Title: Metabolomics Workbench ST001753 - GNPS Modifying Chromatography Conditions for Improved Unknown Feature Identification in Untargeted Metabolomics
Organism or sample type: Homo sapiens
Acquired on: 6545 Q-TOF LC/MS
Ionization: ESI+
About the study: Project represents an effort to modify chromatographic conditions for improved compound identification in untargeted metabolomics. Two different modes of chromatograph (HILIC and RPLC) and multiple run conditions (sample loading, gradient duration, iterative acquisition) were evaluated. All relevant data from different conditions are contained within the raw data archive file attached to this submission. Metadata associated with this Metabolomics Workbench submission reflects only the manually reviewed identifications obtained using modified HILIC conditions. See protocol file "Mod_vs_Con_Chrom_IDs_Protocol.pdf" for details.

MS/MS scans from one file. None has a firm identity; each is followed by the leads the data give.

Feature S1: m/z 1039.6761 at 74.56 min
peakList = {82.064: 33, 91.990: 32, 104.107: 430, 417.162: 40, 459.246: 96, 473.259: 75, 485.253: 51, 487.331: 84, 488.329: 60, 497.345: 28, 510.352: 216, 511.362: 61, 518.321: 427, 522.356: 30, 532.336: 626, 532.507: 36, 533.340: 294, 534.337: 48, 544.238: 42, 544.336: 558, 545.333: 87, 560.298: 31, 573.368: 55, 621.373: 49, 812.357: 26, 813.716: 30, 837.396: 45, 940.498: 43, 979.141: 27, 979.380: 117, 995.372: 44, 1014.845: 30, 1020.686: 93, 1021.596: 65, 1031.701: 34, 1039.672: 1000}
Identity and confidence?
Fragments with one fitting formula: 104.107 C5H14NO+, 82.064 C5H8N+. No formula scored well. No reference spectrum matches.

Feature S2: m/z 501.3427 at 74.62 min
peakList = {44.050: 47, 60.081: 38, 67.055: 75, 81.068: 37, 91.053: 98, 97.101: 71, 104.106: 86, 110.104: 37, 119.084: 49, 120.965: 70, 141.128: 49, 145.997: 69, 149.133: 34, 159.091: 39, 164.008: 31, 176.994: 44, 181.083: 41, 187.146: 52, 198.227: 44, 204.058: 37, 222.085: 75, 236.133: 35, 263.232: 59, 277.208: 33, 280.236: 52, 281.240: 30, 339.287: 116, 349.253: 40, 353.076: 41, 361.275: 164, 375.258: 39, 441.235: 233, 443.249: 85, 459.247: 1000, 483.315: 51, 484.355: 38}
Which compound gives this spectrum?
Precursor loses C6H10O5 to 339.287. Fragments with one fitting formula: 97.101 C7H13+, 67.055 C5H7+. No formula scored well. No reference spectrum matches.

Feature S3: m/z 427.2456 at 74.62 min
peakList = {43.019: (80, "C2H3O+"), 43.053: (39, "C3H7+"), 55.055: (47, "C4H7+"), 67.054: (44, "C5H7+"), 69.070: (112, "C5H9+"), 83.085: (59, "C6H11+"), 85.098: 43, 109.100: (71, "C8H13+"), 111.117: (51, "C8H15+"), 123.119: 85, 156.089: 54, 161.133: (46, "C12H17+"), 163.107: 48, 165.090: (396, "C10H13O2+"), 167.104: (228, "C8H16NaO2+"), 201.125: (50, "C12H18NaO+"), 205.126: 43, 245.221: 61, 247.094: (43, "C12H16NaO4+ loss of C12H20O"), 249.253: 38, 263.175: 59, 274.186: 69, 301.134: 40, 303.232: (59, "C20H31O2+ loss of C4H5NaO3"), 315.119: (415, "C16H20NaO5+ loss of C8H16"), 339.264: (51, "C22H36NaO+ loss of C2O4"), 363.314: 64, 365.270: 47, 367.792: 50, 369.352: 47, 373.306: 50, 383.283: 42, 391.299: 55, 391.344: 42, 392.314: 40, 427.244: (1000, "precursor")}
Identity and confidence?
Tentative composition C24H36NaO5+.

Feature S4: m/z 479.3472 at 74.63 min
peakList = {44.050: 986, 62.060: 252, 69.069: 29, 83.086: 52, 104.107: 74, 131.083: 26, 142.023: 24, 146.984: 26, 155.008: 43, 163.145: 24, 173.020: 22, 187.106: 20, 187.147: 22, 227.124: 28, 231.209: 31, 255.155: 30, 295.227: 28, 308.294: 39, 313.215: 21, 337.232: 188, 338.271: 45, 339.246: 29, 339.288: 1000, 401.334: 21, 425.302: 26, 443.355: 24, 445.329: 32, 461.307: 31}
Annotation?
Fragments with one fitting formula: 104.107 C5H14NO+, 83.086 C6H11+, 62.060 C2H8NO+, 44.050 C2H6N+. No formula scored well. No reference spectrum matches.

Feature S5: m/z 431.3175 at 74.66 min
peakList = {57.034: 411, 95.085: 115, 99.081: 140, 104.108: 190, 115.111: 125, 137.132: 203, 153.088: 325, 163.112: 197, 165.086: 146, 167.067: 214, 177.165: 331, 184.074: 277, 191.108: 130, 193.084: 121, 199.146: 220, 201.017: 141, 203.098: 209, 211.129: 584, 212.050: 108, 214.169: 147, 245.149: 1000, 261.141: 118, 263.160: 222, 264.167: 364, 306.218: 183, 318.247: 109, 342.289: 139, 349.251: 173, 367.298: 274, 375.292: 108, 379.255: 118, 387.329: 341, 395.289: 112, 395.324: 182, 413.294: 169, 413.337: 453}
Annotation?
Precursor loses CO2 to 387.329. Fragments with one fitting formula: 163.112 C11H15O+, 137.132 C10H17+, 104.108 C5H14NO+, 95.085 C7H11+, 57.034 C3H5O+. No formula scored well. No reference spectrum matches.

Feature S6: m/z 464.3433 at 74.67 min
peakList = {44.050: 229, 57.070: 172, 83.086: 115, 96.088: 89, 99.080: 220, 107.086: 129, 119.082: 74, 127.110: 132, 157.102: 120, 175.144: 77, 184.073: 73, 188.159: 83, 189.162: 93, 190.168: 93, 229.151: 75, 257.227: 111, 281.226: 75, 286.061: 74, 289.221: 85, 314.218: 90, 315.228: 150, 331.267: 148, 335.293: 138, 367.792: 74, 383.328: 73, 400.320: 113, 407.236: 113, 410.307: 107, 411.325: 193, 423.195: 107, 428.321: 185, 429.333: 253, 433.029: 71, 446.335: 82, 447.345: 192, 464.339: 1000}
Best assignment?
Precursor loses 2 H2O to 428.321. Fragments with one fitting formula: 157.102 C12H13+, 107.086 C8H11+, 83.086 C6H11+, 57.070 C4H9+, 44.050 C2H6N+. No formula scored well. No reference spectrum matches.

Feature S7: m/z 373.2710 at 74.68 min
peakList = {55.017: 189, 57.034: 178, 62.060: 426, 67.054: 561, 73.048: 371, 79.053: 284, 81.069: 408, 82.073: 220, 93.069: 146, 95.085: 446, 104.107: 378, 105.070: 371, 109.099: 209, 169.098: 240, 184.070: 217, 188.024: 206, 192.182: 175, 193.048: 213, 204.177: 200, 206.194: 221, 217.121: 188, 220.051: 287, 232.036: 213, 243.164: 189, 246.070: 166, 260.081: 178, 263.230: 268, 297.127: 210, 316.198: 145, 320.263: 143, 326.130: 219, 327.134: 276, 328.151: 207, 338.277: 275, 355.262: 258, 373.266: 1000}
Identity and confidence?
Fragments with one fitting formula: 105.070 C8H9+, 104.107 C5H14NO+, 95.085 C7H11+, 93.069 C7H9+, 67.054 C5H7+, 62.060 C2H8NO+, 57.034 C3H5O+, 55.017 C3H3O+. No formula scored well. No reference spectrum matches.

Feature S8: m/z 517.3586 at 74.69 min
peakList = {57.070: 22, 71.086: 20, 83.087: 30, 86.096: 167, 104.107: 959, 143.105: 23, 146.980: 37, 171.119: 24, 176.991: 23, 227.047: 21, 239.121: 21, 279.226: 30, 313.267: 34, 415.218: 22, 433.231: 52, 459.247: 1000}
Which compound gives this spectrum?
Fragments with one fitting formula: 104.107 C5H14NO+, 86.096 C5H12N+. No formula scored well. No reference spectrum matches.

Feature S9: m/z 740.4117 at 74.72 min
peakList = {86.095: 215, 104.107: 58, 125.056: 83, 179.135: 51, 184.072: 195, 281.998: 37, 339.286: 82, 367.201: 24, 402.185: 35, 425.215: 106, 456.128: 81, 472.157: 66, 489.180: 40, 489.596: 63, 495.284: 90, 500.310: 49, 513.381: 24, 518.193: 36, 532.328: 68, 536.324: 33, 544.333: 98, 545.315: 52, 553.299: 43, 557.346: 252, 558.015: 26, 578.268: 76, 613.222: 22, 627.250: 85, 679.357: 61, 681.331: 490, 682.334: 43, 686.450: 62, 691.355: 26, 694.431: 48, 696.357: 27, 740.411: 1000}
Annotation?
Fragments with one fitting formula: 104.107 C5H14NO+, 86.095 C5H12N+. No formula scored well. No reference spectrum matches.

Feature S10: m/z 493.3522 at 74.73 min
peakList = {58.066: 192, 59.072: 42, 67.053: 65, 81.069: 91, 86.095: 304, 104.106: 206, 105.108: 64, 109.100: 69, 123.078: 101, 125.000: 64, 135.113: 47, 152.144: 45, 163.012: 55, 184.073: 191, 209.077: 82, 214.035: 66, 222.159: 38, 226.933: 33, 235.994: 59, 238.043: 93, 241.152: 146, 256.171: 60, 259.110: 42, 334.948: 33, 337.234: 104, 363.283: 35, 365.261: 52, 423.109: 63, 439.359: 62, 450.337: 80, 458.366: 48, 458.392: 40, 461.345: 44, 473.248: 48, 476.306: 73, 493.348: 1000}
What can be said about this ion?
Fragments with one fitting formula: 152.144 C10H18N+, 104.106 C5H14NO+, 81.069 C6H9+, 58.066 C3H8N+. No formula scored well. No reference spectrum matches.

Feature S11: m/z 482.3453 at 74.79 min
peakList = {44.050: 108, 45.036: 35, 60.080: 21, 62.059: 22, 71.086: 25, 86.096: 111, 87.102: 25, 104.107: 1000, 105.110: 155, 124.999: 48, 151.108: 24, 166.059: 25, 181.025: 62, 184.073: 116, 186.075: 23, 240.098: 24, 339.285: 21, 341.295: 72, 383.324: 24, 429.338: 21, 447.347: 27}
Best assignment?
Fragments with one fitting formula: 104.107 C5H14NO+, 86.096 C5H12N+, 44.050 C2H6N+. No formula scored well. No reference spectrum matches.

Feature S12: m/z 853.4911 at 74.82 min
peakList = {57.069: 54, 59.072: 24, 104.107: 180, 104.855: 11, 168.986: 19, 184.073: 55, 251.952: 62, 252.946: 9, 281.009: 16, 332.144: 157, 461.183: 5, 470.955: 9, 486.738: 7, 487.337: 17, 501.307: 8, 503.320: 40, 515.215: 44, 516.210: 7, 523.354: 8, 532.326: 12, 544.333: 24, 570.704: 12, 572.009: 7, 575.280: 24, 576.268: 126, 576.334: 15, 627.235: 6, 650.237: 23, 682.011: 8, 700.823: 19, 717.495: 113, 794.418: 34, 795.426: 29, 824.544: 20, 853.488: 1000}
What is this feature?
Precursor loses C3H9N to 794.418. Fragments with one fitting formula: 104.107 C5H14NO+, 57.069 C4H9+. No formula scored well. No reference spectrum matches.

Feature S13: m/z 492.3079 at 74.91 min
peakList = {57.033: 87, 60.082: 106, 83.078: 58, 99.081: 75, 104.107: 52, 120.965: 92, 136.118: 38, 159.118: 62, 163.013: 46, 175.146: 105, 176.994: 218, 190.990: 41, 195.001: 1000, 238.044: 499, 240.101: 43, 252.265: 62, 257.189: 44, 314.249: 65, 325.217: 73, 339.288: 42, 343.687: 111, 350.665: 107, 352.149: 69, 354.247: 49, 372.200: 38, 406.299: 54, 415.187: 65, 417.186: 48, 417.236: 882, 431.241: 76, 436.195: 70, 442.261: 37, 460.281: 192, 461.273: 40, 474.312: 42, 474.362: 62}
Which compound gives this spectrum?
Precursor loses CH4O to 460.281. Fragments with one fitting formula: 159.118 C12H15+, 104.107 C5H14NO+, 57.033 C3H5O+. No formula scored well. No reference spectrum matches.

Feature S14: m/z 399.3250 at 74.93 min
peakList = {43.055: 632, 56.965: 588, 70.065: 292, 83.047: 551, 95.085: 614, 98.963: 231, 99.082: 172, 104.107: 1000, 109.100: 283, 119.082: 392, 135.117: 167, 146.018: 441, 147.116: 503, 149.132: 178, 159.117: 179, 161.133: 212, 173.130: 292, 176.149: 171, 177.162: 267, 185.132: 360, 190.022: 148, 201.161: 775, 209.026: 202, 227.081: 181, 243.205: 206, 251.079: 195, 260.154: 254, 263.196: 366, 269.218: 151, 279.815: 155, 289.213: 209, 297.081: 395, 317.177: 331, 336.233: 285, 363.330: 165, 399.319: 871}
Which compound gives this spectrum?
Fragments with one fitting formula: 161.133 C12H17+, 159.117 C12H15+, 149.132 C11H17+, 135.117 C10H15+, 109.100 C8H13+, 104.107 C5H14NO+, 95.085 C7H11+, 70.065 C4H8N+, 43.055 C3H7+. No formula scored well. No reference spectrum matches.

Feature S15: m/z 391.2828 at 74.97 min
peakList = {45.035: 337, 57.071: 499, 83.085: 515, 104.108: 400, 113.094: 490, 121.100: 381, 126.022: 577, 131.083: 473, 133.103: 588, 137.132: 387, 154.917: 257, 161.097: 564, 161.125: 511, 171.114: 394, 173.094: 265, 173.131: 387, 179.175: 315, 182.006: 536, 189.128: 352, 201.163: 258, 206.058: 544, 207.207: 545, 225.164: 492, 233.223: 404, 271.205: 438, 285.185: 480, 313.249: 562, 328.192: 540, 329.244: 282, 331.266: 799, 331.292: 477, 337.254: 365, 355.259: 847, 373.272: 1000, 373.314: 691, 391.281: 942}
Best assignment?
Tentative composition C24H39O4+.

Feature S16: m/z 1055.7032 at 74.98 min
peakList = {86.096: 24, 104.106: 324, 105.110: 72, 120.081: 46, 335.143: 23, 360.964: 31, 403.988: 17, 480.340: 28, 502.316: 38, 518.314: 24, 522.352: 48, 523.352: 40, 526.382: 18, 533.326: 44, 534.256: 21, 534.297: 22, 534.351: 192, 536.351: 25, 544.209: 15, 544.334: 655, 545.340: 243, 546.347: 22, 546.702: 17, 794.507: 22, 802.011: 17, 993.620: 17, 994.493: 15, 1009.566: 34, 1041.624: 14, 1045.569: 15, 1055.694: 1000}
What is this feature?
Fragments with one fitting formula: 120.081 C8H10N+, 104.106 C5H14NO+. No formula scored well. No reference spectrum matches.
